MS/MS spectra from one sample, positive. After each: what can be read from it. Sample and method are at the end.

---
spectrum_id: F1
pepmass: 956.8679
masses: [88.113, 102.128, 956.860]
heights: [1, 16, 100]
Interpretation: Ion formula probably C61H114NO6+. This scan alone may not settle the call. Retention 10.3 min.

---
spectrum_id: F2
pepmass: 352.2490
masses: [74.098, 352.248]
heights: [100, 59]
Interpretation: Ion formula C20H34NO4+; adduct and structure open. This scan alone may not settle the call. Retention 11.2 min.

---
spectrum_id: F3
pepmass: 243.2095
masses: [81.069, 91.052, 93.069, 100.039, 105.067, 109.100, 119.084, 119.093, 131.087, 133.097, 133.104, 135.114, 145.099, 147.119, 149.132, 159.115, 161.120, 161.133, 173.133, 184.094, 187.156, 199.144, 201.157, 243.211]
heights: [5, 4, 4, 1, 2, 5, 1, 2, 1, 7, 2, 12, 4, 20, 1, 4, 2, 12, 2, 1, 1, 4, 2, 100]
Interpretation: Fragments with one fitting formula: 173.133 C13H17+, 161.133 C12H17+, 109.100 C8H13+, 93.069 C7H9+, 81.069 C6H9+. Retention 10.7 min.

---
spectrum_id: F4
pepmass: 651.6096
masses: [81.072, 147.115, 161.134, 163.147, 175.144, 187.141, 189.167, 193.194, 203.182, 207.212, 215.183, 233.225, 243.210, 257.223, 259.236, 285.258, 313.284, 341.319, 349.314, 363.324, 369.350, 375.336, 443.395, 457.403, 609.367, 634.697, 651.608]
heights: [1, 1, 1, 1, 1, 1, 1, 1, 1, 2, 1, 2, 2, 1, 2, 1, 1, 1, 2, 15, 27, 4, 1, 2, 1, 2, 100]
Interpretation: A weak lead: CE 18:1, C45H78O2, [M+H]+. This scan alone may not settle the call. Retention 11.0 min.
Peaks: 163.147 C12H19+ | 243.210 C18H27+ | 363.324 C24H43O2+ | 369.350 C27H45+ | 457.403 C31H53O2+ loss of C14H26 | 651.608 C45H79O2+ (precursor)

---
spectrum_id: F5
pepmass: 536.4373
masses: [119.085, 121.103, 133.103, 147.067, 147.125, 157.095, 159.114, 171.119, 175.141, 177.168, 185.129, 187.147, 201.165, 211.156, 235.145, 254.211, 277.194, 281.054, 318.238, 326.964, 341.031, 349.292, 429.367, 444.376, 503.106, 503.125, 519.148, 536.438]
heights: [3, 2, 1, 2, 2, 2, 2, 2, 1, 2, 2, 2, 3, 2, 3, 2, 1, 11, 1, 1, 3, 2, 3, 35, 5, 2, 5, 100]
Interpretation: Fragments with one fitting formula: 147.125 C5H15N4O+, 119.085 C9H11+. Retention 9.9 min.

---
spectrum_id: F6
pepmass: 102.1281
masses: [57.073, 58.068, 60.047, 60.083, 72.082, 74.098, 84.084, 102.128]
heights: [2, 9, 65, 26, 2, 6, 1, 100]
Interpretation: Ion formula probably C6H16N+. Retention 11.3 min.

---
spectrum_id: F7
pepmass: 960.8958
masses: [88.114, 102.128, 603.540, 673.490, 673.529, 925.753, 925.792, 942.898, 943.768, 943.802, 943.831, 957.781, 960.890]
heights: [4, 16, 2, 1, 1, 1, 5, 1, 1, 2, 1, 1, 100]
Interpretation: Ion formula probably C61H118NO6+. This scan alone may not settle the call. Retention 10.6 min.

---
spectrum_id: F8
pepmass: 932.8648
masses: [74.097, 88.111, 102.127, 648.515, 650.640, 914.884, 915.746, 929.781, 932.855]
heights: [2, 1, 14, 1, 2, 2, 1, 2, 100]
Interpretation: Fragments with one fitting formula: 102.127 C6H16N+, 88.111 C5H14N+. Retention 10.4 min.

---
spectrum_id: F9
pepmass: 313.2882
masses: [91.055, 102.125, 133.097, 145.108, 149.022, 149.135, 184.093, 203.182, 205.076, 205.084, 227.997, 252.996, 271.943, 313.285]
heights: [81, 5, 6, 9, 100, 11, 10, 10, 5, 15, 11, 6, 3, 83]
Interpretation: No annotation. Retention 11.0 min.

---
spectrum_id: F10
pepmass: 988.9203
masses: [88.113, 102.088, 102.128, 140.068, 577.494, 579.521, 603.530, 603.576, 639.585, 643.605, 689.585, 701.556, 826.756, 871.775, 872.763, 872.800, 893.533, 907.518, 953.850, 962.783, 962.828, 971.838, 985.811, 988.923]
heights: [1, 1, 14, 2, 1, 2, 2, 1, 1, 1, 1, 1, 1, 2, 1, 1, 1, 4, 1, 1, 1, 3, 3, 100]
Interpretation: Ion formula probably C63H120NO6+. What was isolated is the M+2 isotope of that ion. Retention 10.9 min.

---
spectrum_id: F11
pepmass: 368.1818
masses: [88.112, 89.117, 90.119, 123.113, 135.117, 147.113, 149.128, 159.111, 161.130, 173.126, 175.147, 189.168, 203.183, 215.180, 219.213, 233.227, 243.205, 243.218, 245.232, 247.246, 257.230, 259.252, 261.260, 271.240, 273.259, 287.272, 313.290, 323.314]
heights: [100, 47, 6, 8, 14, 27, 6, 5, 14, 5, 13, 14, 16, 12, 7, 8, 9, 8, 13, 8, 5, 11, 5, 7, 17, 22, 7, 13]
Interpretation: Fragments with one fitting formula: 149.128 C6H17N2O2+, 147.113 C6H15N2O2+, 135.117 C10H15+, 88.112 C5H14N+. Retention 10.9 min.

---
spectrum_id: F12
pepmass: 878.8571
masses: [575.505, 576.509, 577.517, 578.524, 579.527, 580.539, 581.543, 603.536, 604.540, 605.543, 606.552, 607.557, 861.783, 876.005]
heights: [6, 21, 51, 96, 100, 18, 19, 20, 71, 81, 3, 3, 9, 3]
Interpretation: Ion formula probably C56H112NO5+. Retention 10.6 min.

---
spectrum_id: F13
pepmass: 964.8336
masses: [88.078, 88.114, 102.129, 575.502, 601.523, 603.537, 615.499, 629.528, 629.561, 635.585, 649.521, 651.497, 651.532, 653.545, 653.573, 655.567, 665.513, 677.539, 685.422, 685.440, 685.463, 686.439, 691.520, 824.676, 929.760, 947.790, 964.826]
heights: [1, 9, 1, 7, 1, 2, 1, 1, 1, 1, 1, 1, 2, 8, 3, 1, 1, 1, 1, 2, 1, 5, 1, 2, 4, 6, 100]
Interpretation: Ion formula probably C62H110NO6+. Retention 9.9 min.

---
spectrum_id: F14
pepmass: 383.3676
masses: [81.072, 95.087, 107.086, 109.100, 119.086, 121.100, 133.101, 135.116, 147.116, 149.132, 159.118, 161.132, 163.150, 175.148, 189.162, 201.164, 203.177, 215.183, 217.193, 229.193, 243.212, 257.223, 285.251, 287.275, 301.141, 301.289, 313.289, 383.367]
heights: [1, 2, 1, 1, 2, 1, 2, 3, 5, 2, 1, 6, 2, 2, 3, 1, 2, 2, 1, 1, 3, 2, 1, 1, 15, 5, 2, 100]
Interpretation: Ion formula C28H47+; adduct and structure open. This scan alone may not settle the call. Retention 11.1 min.

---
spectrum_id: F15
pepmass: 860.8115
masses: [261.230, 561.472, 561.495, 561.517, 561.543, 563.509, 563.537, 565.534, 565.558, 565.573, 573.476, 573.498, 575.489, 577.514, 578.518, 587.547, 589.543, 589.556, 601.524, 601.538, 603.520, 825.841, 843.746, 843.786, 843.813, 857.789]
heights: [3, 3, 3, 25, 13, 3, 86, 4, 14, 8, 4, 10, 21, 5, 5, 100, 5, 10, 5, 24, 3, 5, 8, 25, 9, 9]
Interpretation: Ion formula probably C55H106NO5+. This scan alone may not settle the call. Retention 10.8 min.
Peaks: 563.537 C37H71O3+ | 575.489 C36H65NO4+• | 589.556 C39H73O3+

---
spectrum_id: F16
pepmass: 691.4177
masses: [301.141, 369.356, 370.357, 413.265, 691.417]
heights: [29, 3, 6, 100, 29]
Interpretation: Ion formula probably C40H60NaO8+. Retention 11.4 min.
Peaks: 301.141 C16H22NaO4+ | 413.265 C24H38NaO4+ | 691.417 C40H60NaO8+ (precursor)

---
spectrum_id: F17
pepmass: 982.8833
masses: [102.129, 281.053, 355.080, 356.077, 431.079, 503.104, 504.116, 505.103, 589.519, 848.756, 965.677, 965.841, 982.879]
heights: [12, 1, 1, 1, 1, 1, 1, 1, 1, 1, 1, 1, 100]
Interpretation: Ion formula probably C63H116NO6+. This scan alone may not settle the call. Retention 10.3 min.
Peaks: 589.519 C38H69O4+ | 848.756 C57H100O4+• | 982.879 C63H116NO6+ (precursor)

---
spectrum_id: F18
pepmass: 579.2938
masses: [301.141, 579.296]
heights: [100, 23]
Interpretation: Ion formula probably C32H44NaO8+. Retention 11.1 min.
Peaks: 301.141 C16H22NaO4+ | 579.296 C32H44NaO8+ (precursor)

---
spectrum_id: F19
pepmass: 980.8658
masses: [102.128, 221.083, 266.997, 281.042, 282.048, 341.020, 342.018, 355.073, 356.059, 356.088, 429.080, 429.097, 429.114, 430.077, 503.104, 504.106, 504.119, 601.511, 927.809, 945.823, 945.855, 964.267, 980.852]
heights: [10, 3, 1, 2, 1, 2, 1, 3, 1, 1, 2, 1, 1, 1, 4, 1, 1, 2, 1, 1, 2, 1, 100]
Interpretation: Ion formula probably C63H114NO6+. Retention 10.1 min.

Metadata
Run type: pooled QC
Method: positive mode QTOF
Data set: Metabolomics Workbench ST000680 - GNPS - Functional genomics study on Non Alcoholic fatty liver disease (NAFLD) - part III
